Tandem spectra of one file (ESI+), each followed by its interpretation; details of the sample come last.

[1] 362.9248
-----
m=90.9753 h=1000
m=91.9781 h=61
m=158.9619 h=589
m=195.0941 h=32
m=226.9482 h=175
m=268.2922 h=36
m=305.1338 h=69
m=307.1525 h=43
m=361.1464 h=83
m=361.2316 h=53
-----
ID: Reads as inorganic or metal-containing ion. Retention 11.4 min.

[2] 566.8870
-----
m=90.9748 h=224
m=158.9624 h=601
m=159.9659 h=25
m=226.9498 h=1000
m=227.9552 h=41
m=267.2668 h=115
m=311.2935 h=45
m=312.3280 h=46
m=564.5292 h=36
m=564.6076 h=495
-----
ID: Reads as inorganic or metal-containing ion. Retention 11.4 min.

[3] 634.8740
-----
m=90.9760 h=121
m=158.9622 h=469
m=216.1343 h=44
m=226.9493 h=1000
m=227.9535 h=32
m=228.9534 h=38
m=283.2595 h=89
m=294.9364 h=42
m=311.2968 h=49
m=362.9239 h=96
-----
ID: Reads as inorganic or metal-containing ion. Retention 11.5 min.

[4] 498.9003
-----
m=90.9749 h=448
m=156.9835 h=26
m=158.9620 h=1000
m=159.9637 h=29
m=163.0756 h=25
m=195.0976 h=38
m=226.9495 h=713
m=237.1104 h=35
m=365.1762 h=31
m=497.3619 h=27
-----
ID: Likely salt cluster ion: C7H3O10F6Na6+. Retention 11.6 min.

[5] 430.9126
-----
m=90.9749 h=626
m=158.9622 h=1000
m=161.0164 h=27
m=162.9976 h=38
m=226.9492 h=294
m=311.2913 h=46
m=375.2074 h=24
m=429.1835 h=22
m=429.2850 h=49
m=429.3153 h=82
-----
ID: Reads as inorganic or metal-containing ion. Retention 11.8 min.

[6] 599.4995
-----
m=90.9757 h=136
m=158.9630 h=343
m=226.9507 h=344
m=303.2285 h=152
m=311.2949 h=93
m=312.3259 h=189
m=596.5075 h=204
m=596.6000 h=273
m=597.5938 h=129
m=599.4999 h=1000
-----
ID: Reads as inorganic or metal-containing ion. Retention 11.8 min.

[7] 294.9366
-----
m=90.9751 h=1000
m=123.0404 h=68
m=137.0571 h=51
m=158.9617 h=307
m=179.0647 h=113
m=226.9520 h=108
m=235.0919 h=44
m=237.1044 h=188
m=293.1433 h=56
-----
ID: Likely salt cluster ion: C4O4F6Na3+. Retention 11.8 min.

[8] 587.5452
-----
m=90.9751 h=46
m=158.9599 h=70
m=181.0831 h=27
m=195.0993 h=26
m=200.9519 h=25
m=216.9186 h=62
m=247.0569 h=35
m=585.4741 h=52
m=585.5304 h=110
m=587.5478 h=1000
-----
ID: Reads as inorganic or metal-containing ion. A better scan would help confirm this. Retention 11.9 min.

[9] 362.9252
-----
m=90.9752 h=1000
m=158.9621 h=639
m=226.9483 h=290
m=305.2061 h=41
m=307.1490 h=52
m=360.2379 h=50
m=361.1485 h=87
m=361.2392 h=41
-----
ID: Reads as inorganic or metal-containing ion. Retention 11.9 min.

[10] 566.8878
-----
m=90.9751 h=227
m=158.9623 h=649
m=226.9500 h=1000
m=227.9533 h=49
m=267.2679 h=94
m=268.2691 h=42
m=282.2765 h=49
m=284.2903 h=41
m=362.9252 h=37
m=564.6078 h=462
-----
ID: Reads as inorganic or metal-containing ion. Retention 12.0 min.

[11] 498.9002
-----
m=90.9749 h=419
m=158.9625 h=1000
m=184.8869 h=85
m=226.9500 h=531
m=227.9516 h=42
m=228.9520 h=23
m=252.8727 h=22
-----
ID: Likely salt cluster ion: C7H3O10F6Na6+. Retention 12.2 min.

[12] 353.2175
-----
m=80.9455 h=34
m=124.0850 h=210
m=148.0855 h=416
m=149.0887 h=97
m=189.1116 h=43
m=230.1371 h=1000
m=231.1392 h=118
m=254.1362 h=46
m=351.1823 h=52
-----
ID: Likely magnesium adduct ion: MgC13H35N3O4S+. A better scan would help confirm this. Retention 12.2 min.

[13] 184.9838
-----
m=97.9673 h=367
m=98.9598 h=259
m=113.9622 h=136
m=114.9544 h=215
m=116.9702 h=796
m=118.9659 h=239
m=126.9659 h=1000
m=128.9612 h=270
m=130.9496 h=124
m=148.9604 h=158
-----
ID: Reads as inorganic or metal-containing ion. Retention 12.3 min.

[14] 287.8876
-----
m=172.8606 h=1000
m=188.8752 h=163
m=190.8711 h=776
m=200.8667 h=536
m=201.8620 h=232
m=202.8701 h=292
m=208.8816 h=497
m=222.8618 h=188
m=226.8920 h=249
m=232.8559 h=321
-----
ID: Reads as inorganic or metal-containing ion. Retention 12.3 min.

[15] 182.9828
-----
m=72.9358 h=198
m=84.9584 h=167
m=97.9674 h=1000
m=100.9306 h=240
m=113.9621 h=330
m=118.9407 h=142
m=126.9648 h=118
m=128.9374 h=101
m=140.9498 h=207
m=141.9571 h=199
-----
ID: Reads as inorganic or metal-containing ion. Retention 12.4 min.

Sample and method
Species: Mus musculus
Acquired on: maXis
Sample metadata: time: day 15; method: C18 reverse phase, positive ESI, Bruker maXis Impact; material: feces; sex: male; health: healthy; extract: 50% methanol; treatment: Salmonella infection
Project: SEED - Mouse Fecal Samples
Tags: mouse, fecal, CMI, SEED
